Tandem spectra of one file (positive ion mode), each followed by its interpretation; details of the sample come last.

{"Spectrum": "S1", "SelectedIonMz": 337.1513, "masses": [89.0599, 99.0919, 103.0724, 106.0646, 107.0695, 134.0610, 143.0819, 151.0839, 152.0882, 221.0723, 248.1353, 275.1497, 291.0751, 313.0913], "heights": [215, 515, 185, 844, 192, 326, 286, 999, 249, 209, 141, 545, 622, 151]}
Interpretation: Tentative composition C15H21N4O5+. A better scan would help confirm this. It comes off at 2.3 min.
Structure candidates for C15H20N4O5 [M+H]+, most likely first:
- NCC(=O)NCC(=O)NCC(=O)NC(Cc1ccccc1)C(=O)O (in silico) 0.12
- not listed 0.88

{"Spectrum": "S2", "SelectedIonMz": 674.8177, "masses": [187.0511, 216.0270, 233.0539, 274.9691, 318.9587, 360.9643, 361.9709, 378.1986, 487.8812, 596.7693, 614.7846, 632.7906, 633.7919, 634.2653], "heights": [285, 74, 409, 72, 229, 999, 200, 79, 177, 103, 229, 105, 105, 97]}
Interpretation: Likely inorganic or metal-containing ion. It comes off at 0.9 min.

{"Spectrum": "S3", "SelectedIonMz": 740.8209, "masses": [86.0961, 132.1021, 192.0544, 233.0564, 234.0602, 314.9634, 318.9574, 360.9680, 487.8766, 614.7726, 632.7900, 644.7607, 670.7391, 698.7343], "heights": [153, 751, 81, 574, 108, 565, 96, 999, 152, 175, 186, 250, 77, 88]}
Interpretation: Low-mass fragments fit 132.1021 C6H14NO2+, 86.0961 C5H12N+. Commonly read as 86.0961 (leucine or isoleucine immonium), though other structures fit. It comes off at 0.7 min.

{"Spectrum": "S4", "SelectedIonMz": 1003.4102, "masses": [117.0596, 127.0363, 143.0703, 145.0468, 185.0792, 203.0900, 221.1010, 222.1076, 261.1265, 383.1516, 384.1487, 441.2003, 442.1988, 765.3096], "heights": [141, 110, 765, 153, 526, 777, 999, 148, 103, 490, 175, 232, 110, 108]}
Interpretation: Low-mass fragments fit 143.0703 C7H11O3+. It comes off at 2.2 min.

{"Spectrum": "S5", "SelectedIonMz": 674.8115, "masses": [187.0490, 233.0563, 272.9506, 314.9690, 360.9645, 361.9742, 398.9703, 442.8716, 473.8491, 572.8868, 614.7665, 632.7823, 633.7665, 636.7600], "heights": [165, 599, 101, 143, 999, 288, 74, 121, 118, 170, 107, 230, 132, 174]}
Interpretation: Likely inorganic or metal-containing ion. It comes off at 1.0 min.

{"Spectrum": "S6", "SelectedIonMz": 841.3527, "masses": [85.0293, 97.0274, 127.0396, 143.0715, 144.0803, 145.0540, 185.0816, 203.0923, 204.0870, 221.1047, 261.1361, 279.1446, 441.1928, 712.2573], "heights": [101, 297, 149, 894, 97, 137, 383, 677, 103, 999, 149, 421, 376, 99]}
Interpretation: Tentative composition C33H61O24+. A better scan would help confirm this. It comes off at 2.3 min.

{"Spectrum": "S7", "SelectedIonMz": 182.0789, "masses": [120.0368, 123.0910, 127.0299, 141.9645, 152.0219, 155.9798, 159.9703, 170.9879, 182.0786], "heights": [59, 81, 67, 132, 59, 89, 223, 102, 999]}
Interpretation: Likely inorganic or metal-containing ion. A better scan would help confirm this. It comes off at 1.6 min.

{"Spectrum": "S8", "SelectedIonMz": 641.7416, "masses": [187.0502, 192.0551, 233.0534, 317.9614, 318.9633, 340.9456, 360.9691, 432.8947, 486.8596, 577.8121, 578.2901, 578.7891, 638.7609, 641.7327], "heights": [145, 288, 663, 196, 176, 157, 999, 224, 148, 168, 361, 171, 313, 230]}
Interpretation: Likely inorganic or metal-containing ion. It comes off at 0.9 min.

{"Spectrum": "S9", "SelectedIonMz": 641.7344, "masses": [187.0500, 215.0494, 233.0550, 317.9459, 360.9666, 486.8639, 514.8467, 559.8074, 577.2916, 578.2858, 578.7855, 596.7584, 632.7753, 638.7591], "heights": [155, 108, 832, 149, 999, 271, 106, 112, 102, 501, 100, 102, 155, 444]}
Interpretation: Likely inorganic or metal-containing ion. It comes off at 0.9 min.

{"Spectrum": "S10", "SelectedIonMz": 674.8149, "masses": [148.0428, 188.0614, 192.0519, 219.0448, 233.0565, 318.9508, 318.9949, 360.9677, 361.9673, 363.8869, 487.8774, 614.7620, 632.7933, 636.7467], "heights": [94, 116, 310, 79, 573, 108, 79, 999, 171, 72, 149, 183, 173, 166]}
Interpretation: Likely inorganic or metal-containing ion. It comes off at 1.0 min.

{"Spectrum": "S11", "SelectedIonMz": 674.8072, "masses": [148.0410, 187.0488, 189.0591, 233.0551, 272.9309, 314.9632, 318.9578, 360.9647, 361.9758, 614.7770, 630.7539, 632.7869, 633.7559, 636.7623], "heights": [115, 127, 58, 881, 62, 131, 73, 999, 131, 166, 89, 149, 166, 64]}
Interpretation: Likely inorganic or metal-containing ion. It comes off at 0.7 min.

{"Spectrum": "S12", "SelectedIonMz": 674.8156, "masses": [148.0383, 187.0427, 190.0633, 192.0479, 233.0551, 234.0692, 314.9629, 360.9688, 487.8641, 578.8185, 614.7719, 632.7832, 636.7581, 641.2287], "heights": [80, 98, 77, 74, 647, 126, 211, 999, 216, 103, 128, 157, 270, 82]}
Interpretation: Likely inorganic or metal-containing ion. It comes off at 0.8 min.

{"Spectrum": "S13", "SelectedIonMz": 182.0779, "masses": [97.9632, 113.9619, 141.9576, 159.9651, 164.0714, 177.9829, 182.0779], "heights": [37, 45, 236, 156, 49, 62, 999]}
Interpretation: Likely inorganic or metal-containing ion. It comes off at 1.7 min.

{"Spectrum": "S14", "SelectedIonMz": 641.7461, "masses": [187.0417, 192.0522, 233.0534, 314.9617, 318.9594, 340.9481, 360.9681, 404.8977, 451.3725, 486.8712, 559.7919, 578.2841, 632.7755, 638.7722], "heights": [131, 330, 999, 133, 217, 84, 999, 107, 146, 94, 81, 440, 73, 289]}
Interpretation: Likely inorganic or metal-containing ion. It comes off at 0.7 min.

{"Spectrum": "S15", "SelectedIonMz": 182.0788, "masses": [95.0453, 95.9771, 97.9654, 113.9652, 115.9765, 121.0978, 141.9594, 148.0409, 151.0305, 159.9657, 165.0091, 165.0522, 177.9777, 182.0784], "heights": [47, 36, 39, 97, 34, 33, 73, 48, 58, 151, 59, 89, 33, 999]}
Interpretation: Likely inorganic or metal-containing ion. A better scan would help confirm this. It comes off at 1.6 min.

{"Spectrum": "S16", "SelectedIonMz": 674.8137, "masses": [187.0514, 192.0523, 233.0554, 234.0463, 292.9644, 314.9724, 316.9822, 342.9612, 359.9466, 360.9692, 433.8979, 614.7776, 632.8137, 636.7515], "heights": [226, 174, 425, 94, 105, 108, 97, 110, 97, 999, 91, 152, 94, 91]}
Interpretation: Likely inorganic or metal-containing ion. It comes off at 0.9 min.

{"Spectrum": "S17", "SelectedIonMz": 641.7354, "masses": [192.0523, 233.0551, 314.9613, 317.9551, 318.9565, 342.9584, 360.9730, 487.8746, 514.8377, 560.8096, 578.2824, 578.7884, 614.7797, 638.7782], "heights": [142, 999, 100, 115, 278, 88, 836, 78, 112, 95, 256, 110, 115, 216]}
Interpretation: Likely inorganic or metal-containing ion. It comes off at 0.8 min.

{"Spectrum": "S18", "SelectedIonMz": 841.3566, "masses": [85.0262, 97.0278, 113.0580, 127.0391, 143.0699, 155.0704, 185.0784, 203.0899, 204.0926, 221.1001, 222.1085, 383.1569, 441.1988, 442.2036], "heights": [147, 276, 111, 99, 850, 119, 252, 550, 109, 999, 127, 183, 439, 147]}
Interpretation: Ion C33H61O24+, likely [M+H]+ of C33H60O24; structure open. It comes off at 2.3 min.

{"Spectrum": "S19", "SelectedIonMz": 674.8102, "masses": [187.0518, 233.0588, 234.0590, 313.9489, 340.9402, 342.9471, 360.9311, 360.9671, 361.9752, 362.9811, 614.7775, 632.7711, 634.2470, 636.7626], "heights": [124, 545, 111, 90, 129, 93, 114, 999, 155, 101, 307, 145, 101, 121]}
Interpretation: Likely inorganic or metal-containing ion. It comes off at 0.8 min.

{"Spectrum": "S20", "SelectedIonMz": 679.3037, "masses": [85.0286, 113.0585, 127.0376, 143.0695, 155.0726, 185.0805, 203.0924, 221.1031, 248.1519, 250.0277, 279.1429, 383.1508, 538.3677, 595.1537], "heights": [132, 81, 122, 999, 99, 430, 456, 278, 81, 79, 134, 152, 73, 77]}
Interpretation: Ion C27H51O19+, likely [M+H]+ of C27H50O19; structure open. A better scan would help confirm this. It comes off at 2.3 min.

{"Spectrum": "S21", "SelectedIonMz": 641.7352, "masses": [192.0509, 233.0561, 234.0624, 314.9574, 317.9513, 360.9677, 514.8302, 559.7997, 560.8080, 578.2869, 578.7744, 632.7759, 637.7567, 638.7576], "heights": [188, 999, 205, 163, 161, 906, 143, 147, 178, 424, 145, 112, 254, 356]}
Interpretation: Likely inorganic or metal-containing ion. It comes off at 0.8 min.

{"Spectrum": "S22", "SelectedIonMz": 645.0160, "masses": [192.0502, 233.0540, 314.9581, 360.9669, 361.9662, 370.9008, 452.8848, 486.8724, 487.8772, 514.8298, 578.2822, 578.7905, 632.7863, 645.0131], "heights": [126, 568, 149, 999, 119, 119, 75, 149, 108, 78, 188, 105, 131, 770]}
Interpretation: Likely inorganic or metal-containing ion. It comes off at 1.2 min.

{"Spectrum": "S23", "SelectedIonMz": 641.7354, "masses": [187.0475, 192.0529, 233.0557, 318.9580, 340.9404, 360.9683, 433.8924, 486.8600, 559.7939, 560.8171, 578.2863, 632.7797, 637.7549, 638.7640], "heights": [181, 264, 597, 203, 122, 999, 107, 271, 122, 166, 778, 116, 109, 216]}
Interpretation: Likely inorganic or metal-containing ion. It comes off at 0.8 min.

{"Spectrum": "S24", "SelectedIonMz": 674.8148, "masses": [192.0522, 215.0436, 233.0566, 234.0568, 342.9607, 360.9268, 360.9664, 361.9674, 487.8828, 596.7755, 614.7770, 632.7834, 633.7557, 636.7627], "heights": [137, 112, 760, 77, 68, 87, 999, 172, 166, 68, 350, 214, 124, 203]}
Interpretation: Likely inorganic or metal-containing ion. It comes off at 1.0 min.

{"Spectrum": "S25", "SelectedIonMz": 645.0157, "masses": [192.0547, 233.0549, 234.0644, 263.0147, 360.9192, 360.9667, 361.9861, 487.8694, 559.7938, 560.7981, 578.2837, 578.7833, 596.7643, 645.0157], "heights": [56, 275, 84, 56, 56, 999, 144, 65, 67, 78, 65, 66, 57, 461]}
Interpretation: Likely inorganic or metal-containing ion. It comes off at 1.2 min.

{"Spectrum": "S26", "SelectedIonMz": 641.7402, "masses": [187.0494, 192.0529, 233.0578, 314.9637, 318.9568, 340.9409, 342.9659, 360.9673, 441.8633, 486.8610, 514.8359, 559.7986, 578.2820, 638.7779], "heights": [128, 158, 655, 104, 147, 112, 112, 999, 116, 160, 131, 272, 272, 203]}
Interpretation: Likely inorganic or metal-containing ion. It comes off at 0.8 min.

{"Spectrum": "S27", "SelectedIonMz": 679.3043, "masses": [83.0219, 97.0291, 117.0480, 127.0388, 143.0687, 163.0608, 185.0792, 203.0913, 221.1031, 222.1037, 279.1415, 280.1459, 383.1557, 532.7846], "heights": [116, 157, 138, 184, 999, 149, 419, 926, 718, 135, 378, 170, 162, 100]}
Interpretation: Tentative composition C27H51O19+. A better scan would help confirm this. It comes off at 2.3 min.

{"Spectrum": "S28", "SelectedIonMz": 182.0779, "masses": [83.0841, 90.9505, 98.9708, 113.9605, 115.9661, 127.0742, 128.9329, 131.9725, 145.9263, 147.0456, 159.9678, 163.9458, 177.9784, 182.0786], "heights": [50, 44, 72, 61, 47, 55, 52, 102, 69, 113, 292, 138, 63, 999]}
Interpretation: Likely inorganic or metal-containing ion. A better scan would help confirm this. It comes off at 1.6 min.

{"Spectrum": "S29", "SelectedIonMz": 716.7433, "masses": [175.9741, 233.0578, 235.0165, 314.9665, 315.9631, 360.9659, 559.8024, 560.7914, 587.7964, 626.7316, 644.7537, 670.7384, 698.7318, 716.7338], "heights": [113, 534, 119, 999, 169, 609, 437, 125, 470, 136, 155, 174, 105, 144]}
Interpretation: Neutral losses: H2O to 698.7318, CH2O2 to 670.7384. It comes off at 0.8 min.

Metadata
Source: Homo sapiens
Instrument: maXis impact HD
Study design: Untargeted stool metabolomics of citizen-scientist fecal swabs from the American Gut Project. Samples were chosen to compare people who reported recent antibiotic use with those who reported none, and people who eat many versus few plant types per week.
Material: stool (fecal swab)
Extract: 90% ethanol-water
Method: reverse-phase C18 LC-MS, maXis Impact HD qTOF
Dataset: American Gut Phase 1 - Metabolomics
